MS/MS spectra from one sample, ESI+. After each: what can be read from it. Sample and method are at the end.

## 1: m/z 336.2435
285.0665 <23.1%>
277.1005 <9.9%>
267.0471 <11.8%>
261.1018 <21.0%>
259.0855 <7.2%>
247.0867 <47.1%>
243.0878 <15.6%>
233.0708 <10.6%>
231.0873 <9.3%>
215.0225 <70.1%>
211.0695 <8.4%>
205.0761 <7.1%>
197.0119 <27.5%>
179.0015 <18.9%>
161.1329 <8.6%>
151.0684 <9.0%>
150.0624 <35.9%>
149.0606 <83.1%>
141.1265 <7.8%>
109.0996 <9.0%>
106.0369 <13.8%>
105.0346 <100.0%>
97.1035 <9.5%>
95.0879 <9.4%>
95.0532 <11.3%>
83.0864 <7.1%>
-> Low-mass fragments fit 161.1329 C12H17+, 83.0864 C6H11+. No confident formula. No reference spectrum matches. Eluted at 6.2 min.

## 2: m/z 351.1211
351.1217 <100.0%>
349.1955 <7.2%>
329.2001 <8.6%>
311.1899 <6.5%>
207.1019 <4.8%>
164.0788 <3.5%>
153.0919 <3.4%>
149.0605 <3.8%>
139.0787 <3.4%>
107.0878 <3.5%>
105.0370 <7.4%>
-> Best ion formula, uncertain: C21H19O5+. This scan alone may not settle the call. Eluted at 6.4 min.

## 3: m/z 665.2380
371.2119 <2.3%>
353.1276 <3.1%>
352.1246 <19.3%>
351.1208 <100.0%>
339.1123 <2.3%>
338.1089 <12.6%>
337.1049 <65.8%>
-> Ranked ion formulas (unconfirmed): C25H42N2NaO17+ 0.13. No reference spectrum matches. Eluted at 6.4 min.

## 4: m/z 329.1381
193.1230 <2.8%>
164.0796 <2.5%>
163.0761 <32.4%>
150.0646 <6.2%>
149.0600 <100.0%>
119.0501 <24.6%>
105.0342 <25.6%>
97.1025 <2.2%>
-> [M+H]+ of C19H20O5; best candidate, uncertain: 2-(2-benzoyloxyethoxy)ethyl 4-methylbenzoate, Cc1ccc(C(=O)OCCOCCOC(=O)c2ccccc2)cc1. Confidence 0.61. Eluted at 6.4 min.
Possible structures for C19H20O5 [M+H]+ (probability): 2-(2-benzoyloxyethoxy)ethyl 4-methylbenzoate, Cc1ccc(C(=O)OCCOCCOC(=O)c2ccccc2)cc1 (61%); something else (39%)
Fragment ions: 163.0761 = C10H11O2+; 149.0600 = C9H9O2+; 119.0501 = C8H7O+; 105.0342 = C7H5O+

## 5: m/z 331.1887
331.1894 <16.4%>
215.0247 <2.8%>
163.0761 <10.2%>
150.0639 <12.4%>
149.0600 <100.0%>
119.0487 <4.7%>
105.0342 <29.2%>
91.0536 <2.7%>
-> [M+Na]+ of C18H28O4; best candidate, uncertain: 2-(2-heptoxyethoxy)ethyl benzoate, CCCCCCCOCCOCCOC(=O)c1ccccc1. Confidence 0.58. Eluted at 6.4 min.
Possible structures for C18H28O4 [M+Na]+ (probability): 2-(2-heptoxyethoxy)ethyl benzoate, CCCCCCCOCCOCCOC(=O)c1ccccc1 (58%); something else (42%)
Fragment ions: 331.1894 = precursor; 163.0761 = C10H11O2+; 149.0600 = C9H9O2+; 119.0487 = C8H7O+; 105.0342 = C7H5O+

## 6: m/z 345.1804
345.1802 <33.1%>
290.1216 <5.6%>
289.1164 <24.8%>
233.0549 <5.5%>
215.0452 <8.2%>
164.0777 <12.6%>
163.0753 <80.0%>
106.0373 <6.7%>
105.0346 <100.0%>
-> Likely formula C15H31O5P ([M+Na]+, ion C15H31NaO5P+). Class: Organic phosphonic acids and derivatives. This scan alone may not settle the call. Confidence 0.73. Eluted at 6.5 min.
Possible structures for C15H31O5P [M+Na]+ (probability): butyl 3-dibutoxyphosphorylpropanoate, CCCCOC(=O)CCP(=O)(OCCCC)OCCCC (33%); butyl 2-dibutoxyphosphorylpropanoate, CCCCOC(=O)C(C)P(=O)(OCCCC)OCCCC (5%); something else (62%)
Fragment ions: 345.1802 = precursor; 289.1164 = C11H23NaO5P+ (loss of C4H8); 233.0549 = C7H15NaO5P+; 215.0452 = C7H13NaO4P+; 163.0753 = C10H11O2+; 105.0346 = C7H5O+

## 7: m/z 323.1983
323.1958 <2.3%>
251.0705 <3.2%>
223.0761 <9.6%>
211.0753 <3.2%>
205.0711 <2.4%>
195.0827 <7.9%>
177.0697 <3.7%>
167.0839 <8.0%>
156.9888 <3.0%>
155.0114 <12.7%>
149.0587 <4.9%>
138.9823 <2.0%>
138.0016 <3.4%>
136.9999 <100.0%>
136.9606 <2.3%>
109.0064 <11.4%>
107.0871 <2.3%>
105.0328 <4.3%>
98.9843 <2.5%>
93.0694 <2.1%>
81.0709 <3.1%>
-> [M+H]+ of C15H31O5P; best candidate, uncertain: butyl 3-dibutoxyphosphorylpropanoate, CCCCOC(=O)CCP(=O)(OCCCC)OCCCC. Class: Organic phosphonic acids and derivatives. Confidence 0.68. Eluted at 6.5 min.
Possible structures for C15H31O5P [M+H]+ (probability): butyl 3-dibutoxyphosphorylpropanoate, CCCCOC(=O)CCP(=O)(OCCCC)OCCCC (68%); something else (32%)
Fragment ions: 323.1958 = precursor; 167.0839 = C6H16O3P+; 155.0114 = C3H8O5P+; 136.9999 = C3H6O4P+; 105.0328 = C7H5O+

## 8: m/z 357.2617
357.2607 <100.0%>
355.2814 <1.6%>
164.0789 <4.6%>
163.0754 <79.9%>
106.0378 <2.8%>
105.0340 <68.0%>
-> Ranked ion formulas (unconfirmed): C20H37O5+ 0.27; C18H38NaO5+ 0.11. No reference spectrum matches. Eluted at 6.6 min.

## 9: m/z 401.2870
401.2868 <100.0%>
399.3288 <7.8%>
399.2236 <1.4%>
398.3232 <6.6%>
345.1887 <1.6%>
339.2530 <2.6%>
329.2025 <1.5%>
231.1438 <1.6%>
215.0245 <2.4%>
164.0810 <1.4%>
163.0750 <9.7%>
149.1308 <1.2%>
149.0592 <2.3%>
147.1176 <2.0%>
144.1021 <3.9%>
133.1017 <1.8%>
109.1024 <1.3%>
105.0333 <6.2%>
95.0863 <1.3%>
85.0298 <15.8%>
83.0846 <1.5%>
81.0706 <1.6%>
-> Best ion formula, uncertain: C18H37N6O4+. This spectrum alone may not be enough to confirm it. Eluted at 6.6 min.

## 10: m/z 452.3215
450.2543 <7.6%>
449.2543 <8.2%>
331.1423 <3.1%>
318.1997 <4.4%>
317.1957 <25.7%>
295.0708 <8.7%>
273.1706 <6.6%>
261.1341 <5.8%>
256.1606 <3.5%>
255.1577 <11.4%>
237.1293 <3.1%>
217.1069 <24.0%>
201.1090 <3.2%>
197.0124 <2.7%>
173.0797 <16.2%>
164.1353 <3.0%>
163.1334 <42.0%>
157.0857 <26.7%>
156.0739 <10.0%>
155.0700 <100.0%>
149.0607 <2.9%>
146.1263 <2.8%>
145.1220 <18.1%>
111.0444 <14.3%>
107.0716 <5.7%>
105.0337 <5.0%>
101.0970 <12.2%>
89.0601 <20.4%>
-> [M+NH4]+ of C22H42O8; best candidate, uncertain: Bis[2-(2-butoxyethoxy)ethyl] hexandioate, CCCCOCCOCCOC(=O)CCCCC(=O)OCCOCCOCCCC. Confidence 0.67. Eluted at 6.7 min.
Possible structures for C22H42O8 [M+NH4]+ (probability): Bis[2-(2-butoxyethoxy)ethyl] hexandioate, CCCCOCCOCCOC(=O)CCCCC(=O)OCCOCCOCCCC (67%); bis[2-[2-(2-methylpropoxy)ethoxy]ethyl] hexanedioate, CC(C)COCCOCCOC(=O)CCCCC(=O)OCCOCCOCC(C)C (5%); something else (28%)
Fragment ions: 217.1069 = C10H17O5+; 163.1334 = C8H19O3+; 157.0857 = C8H13O3+; 155.0700 = C8H11O3+; 145.1220 = C8H17O2+; 111.0444 = C6H7O2+; 107.0716 = C4H11O3+; 105.0337 = C7H5O+; 101.0970 = C6H13O+; 89.0601 = C4H9O2+

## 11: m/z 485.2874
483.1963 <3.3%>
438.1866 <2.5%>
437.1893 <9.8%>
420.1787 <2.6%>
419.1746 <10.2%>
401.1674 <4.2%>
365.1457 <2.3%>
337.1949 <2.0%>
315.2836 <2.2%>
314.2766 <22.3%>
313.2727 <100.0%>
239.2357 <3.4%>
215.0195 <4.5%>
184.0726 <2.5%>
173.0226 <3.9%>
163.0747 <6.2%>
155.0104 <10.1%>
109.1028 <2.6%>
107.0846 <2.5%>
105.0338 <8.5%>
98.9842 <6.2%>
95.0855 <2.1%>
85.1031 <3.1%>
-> Likely the lipid LPG 16:0 (C22H45O9P, [M+H]+). Confidence 0.90. Eluted at 6.7 min.
Fragment ions: 313.2727 = C19H37O3+; 163.0747 = C10H11O2+; 155.0104 = C3H8O5P+; 105.0338 = C7H5O+; 98.9842 = H4O4P+

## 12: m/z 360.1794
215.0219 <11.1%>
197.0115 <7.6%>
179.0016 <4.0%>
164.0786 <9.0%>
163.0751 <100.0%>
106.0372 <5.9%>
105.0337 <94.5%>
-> [M+NH4]+ of C20H22O5; best candidate, uncertain: Di(propylene glycol) dibenzoate, CC(COCC(C)OC(=O)c1ccccc1)OC(=O)c1ccccc1. Class: Benzene and substituted derivatives. Confidence 0.62. Eluted at 6.8 min.
Possible structures for C20H22O5 [M+NH4]+ (probability): Di(propylene glycol) dibenzoate, CC(COCC(C)OC(=O)c1ccccc1)OC(=O)c1ccccc1 (62%); 2-(2-benzoyloxypropoxy)propyl benzoate, CC(COC(=O)c1ccccc1)OCC(C)OC(=O)c1ccccc1 (14%); 2-(1-benzoyloxypropan-2-yloxy)propyl benzoate, CC(COC(=O)c1ccccc1)OC(C)COC(=O)c1ccccc1 (6%); 3-(3-benzoyloxypropoxy)propyl benzoate, O=C(OCCCOCCCOC(=O)c1ccccc1)c1ccccc1 (4%); something else (14%)
Fragment ions: 163.0751 = C10H11O2+; 105.0337 = C7H5O+

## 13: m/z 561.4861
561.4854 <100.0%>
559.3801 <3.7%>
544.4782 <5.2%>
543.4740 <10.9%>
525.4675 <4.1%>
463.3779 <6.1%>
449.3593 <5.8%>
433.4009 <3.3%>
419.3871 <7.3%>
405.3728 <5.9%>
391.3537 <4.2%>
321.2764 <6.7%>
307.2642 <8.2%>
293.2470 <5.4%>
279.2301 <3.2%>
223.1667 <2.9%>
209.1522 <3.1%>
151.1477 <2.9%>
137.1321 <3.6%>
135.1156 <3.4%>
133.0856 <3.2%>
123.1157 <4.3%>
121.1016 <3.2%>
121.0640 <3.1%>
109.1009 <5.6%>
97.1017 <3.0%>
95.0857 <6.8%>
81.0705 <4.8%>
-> Ion formula C36H65O4+; adduct and structure open. Class: Fatty Acyls. Confidence 1.00. Eluted at 6.8 min.
Fragment ions: 561.4854 = precursor; 525.4675 = C36H61O2+ (loss of 2 H2O); 463.3779 = C29H51O4+ (loss of C7H14); 419.3871 = C28H51O2+; 405.3728 = C27H49O2+; 307.2642 = C20H35O2+; 293.2470 = C19H33O2+; 151.1477 = C11H19+; 137.1321 = C10H17+; 121.1016 = C9H13+; 121.0640 = C8H9O+; 109.1009 = C8H13+; 97.1017 = C7H13+; 95.0857 = C7H11+; 81.0705 = C6H9+

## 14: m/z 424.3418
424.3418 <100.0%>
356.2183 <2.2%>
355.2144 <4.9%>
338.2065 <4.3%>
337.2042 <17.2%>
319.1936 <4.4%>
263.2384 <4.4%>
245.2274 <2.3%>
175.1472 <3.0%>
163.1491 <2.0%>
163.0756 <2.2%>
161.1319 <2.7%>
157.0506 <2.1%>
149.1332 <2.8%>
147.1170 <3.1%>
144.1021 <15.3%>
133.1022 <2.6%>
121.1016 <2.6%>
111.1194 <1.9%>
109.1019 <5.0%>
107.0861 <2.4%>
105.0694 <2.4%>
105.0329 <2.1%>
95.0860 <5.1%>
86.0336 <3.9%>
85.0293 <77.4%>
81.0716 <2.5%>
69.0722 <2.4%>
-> Likely the lipid CAR 18:2 (C25H46NO4, [M]+). Confidence 0.90. Eluted at 6.9 min.
Fragment ions: 424.3418 = precursor; 263.2384 = C18H31O+; 147.1170 = C11H15+; 144.1021 = C7H14NO2+; 109.1019 = C8H13+; 95.0860 = C7H11+; 85.0293 = C4H5O2+

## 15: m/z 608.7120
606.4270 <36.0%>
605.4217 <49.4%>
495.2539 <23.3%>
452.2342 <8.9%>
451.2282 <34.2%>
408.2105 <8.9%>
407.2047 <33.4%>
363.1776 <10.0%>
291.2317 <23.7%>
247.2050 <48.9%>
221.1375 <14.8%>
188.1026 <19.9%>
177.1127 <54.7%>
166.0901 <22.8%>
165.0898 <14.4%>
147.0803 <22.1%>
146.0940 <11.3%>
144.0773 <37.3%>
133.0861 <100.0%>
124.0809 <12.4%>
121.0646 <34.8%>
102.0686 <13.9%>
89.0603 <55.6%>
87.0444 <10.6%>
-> Low-mass fragments fit 89.0603 C4H9O2+, 87.0444 C4H7O2+. Possible markers: 89.0603 (polyethylene glycol unit). No confident formula. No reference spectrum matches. Eluted at 6.9 min.

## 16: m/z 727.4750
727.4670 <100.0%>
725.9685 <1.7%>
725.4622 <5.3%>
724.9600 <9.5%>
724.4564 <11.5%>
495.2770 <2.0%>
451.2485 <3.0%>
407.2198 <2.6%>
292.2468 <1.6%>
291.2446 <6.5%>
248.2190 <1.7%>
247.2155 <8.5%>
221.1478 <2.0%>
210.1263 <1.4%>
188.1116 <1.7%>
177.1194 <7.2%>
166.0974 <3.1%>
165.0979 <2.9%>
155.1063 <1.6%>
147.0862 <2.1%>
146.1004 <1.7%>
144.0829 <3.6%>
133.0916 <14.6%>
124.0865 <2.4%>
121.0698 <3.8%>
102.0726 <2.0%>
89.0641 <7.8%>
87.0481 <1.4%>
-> Low-mass fragments fit 166.0974 C8H12N3O+, 124.0865 C6H10N3+. No confident formula. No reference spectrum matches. Eluted at 6.9 min.

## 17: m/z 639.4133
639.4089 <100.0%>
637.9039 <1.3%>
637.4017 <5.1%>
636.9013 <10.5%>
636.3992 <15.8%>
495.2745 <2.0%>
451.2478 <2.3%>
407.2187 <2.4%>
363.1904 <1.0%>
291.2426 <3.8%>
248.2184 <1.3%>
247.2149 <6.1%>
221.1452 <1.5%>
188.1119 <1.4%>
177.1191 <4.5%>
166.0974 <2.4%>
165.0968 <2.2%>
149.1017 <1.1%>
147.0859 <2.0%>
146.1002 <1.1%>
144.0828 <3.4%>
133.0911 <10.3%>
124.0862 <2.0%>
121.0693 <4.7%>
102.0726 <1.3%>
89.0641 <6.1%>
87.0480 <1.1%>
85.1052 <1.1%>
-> Best ion formula, uncertain: C33H60NaO10+. This scan alone may not settle the call. Eluted at 7.0 min.

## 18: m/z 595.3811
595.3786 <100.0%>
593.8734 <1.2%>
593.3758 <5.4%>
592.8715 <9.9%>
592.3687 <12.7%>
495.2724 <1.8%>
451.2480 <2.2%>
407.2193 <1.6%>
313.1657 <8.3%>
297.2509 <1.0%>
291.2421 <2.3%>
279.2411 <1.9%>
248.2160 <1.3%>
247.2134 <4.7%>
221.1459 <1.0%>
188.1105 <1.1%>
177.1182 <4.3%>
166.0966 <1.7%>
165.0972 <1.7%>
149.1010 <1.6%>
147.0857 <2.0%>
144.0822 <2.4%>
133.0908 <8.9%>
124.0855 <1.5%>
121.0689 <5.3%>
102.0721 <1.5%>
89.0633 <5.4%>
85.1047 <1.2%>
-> Best ion formula, uncertain: C31H56NaO9+. This scan alone may not settle the call. Eluted at 7.0 min.

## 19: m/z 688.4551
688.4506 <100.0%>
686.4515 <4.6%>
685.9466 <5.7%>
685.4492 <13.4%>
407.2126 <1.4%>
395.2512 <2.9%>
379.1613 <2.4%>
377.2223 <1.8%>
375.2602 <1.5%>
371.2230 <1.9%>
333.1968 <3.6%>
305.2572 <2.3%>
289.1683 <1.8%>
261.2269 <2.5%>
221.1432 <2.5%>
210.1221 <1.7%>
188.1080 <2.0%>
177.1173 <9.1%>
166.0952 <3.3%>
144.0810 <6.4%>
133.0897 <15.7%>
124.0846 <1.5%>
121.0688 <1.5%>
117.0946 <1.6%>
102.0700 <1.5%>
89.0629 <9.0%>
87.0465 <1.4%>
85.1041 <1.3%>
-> Low-mass fragments fit 144.0810 C10H10N+. No confident formula. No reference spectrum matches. Eluted at 7.1 min.

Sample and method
Sample origin: Homo sapiens
Instrument: maXis
Preparation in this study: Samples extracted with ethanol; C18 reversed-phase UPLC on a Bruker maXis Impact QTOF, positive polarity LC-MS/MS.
Clinical group: healthy late preterm infant
Material: feces
Method: C18 RP-UPLC maXis Impact positive mode
Repository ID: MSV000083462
